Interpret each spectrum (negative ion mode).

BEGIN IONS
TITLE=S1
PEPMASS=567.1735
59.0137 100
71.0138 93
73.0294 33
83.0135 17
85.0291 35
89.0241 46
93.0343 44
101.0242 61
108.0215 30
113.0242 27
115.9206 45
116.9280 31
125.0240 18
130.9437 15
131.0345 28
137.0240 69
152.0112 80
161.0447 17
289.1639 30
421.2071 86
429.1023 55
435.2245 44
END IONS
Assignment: Fragments with one fitting formula: 131.0345 C5H7O4-, 125.0240 C6H5O3-, 113.0242 C5H5O3-, 101.0242 C4H5O3-, 93.0343 C6H5O-, 89.0241 C3H5O3-, 85.0291 C4H5O2-, 83.0135 C4H3O2-, 73.0294 C3H5O2-, 71.0138 C3H3O2-, 59.0137 C2H3O2-. Often a marker: 113.0242 (hexuronic acid or hexose fragment), 93.0343 (phenolate), 89.0241 (lactate); isomers are possible. No formula scored well. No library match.

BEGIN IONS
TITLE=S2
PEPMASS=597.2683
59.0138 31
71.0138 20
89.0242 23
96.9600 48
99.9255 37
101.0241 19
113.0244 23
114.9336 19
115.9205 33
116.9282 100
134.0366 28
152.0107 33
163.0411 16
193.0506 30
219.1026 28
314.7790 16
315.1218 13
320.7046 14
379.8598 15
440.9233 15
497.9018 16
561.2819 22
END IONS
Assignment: Best ion formula, uncertain: C27H46ClO12-. This ion alone may not settle the call.

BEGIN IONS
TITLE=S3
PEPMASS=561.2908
59.0138 82 C2H3O2-
71.0137 67 C3H3O2-
73.0294 8 C3H5O2-
85.0294 15 C4H5O2-
89.0243 57 C3H5O3-
99.9256 21
101.0242 42 C4H5O3-
113.0242 28 C5H5O3-
115.9204 19
116.9284 18
117.0341 7 C8H5O-
119.0350 26 C4H7O4-
119.0499 52 C8H7O-
143.0348 6 C6H7O4-
145.0293 21 C9H5O2-
161.0452 12 C6H9O5-
163.0397 100 C9H7O3-
179.0557 14 C6H11O6-
258.9546 11
399.2380 6 C21H35O7-
542.9864 12
561.2900 25 C27H45O12- (precursor)
END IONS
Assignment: Likely formula C27H46O12 ([M-H]-, ion C27H45O12-).
